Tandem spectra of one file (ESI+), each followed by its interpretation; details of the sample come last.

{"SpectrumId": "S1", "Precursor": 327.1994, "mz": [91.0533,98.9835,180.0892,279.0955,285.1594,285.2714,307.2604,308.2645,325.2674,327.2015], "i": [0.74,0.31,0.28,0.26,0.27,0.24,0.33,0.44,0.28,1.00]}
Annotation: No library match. Formula: undetermined. Observed at 6.2 min.

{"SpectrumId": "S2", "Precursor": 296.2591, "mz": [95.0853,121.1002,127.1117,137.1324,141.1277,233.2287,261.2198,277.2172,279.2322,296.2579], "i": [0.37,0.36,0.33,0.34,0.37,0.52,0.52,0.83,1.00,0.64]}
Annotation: Composition C18H34NO2+; not identified further. Observed at 6.2 min.

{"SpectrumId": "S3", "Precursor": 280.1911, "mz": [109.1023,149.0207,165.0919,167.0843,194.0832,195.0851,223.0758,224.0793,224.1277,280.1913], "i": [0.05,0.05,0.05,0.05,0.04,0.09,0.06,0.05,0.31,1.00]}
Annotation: C16H26NO3+; most likely C16H25NO3 as [M+H]+. No structure assigned. Observed at 6.1 min.

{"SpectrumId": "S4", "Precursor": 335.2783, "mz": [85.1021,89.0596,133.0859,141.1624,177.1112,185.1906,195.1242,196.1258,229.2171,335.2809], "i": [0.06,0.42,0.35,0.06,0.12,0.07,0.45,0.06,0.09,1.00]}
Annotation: Composition C18H39O5+; not identified further. Class: Organooxygen compounds. Estimated probability 1.00. Observed at 6.2 min.
Peak assignments: 85.1021 = C6H13+; 185.1906 = C12H25O+; 229.2171 = C14H29O2+; 335.2809 = C18H39O5+ precursor

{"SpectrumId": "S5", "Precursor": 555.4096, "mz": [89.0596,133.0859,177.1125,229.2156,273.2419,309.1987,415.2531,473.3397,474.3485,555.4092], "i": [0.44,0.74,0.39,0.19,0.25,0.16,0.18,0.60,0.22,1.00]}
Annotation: Tentative composition C28H59O10+. Estimated probability 0.54. Observed at 6.3 min.
Possible structures for C28H58O10 [M+H]+ (probability): CCCCCCCCCCOCCOCCOCCOCCOCCOCCOCCOCCOCCO (0.18); CCCCCCCOCCOCCOCCOCCOCCOCCOCCOCCOCCOC(C)C (0.03); CCCCCCCCCCC(O)COCCOCCOCCOCCOCCOCCOCCOCCO (0.03); other (0.76)
Peak assignments: 89.0596 = C4H9O2+; 133.0859 = C6H13O3+; 177.1125 = C8H17O4+; 229.2156 = C14H29O2+; 273.2419 = C16H33O3+; 415.2531 = C18H39O10+; 555.4092 = C28H59O10+ precursor

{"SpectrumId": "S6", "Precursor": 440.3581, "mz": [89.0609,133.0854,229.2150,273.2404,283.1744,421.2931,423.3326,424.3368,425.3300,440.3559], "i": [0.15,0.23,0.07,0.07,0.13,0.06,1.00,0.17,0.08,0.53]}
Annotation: [M+NH4]+ of C22H46O7; a weak lead is CCCCCCCCCCOCCOCCOCCOCCOCCOCCO or something close to it. Class: Organooxygen compounds. A better scan would help confirm this. Estimated probability 0.57. Observed at 6.3 min.
Possible structures for C22H46O7 [M+NH4]+ (probability): CCCCCCCCCCOCCOCCOCCOCCOCCOCCO (0.57); CC(C)CCCCCCCOCCOCCOCCOCCOCCOCCO (0.05); CCCCCC(CCC)COCCOCCOCCOCCOCCOCCO (0.03); other (0.35)
Peak assignments: 133.0854 = C6H13O3+; 229.2150 = C14H29O2+; 283.1744 = C12H27O7+; 423.3326 = C22H47O7+; 440.3559 = C22H50NO7+ precursor

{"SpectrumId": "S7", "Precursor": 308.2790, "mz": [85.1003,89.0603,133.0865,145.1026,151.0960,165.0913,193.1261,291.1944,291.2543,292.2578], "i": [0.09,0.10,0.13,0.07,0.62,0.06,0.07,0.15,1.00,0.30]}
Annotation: Tentative composition C16H38NO4+. Estimated probability 0.54. Observed at 6.2 min.
Possible structures for C16H34O4 [M+NH4]+ (probability): 2-[2-(2-decoxyethoxy)ethoxy]ethanol, CCCCCCCCCCOCCOCCOCCO (0.29); other (0.71)
Peak assignments: 85.1003 = C6H13+; 151.0960 = C6H15O4+; 291.2543 = C16H35O4+

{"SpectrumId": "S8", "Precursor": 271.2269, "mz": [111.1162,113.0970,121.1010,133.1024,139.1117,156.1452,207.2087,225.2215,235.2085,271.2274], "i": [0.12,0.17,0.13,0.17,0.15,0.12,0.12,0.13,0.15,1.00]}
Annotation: C16H31O3+; most likely C16H30O3 as [M+H]+. No structure assigned. Observed at 6.3 min.

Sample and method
Listed for the study as a whole: Homo sapiens, environmental samples
Instrument: maXis
Preparation in this study: Swab samples extracted and analysed by LC-MS/MS on a maXis QTOF instrument; samples run in 96-well plates.
This injection: material: house wall surface
Dataset: Amazon skin and environmental samples
Repository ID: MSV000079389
